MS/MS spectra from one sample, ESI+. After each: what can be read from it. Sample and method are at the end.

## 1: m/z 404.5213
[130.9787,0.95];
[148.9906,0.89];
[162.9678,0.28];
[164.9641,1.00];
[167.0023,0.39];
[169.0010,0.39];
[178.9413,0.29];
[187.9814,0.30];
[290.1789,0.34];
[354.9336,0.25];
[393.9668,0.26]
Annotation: Likely inorganic or metal-containing ion. Retention time: 3.9 min.

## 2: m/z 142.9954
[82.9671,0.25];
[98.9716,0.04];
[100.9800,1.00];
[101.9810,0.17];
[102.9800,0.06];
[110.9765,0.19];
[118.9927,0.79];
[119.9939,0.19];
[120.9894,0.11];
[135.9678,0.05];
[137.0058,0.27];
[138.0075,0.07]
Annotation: Likely chromium adduct ion: CrC7H7+. Retention time: 0.2 min.

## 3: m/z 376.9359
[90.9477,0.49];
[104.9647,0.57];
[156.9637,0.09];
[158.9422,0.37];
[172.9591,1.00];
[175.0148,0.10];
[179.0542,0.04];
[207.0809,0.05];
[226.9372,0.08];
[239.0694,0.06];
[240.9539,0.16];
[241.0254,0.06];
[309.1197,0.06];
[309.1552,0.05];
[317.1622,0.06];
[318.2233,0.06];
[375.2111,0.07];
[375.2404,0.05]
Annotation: Likely inorganic or metal-containing ion. Retention time: 9.0 min.

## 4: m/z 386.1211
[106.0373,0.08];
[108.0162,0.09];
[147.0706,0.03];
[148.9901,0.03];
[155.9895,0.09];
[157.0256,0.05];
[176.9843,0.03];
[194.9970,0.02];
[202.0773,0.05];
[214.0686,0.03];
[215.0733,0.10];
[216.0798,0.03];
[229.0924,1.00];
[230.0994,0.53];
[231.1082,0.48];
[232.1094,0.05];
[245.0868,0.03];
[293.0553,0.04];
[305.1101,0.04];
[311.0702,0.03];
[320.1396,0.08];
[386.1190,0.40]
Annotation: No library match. Tentative formulas, best first: C16H24N3O4S2+ 0.21. Retention time: 4.3 min.

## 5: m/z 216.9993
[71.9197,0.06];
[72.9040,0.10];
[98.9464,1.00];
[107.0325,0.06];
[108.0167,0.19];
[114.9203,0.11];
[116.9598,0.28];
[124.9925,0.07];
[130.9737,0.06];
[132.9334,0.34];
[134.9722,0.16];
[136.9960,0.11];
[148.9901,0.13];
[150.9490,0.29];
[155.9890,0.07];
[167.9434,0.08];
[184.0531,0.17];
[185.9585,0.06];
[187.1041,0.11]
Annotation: Likely inorganic or metal-containing ion. Retention time: 2.8 min.

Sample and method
Acquired on: impact HD
Preparation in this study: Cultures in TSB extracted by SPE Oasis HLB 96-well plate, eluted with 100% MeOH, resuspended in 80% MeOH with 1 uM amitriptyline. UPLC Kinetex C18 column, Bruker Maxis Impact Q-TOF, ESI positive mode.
Run type: pooled QC
Title: Human Skin Microbiome Isolates
Accession: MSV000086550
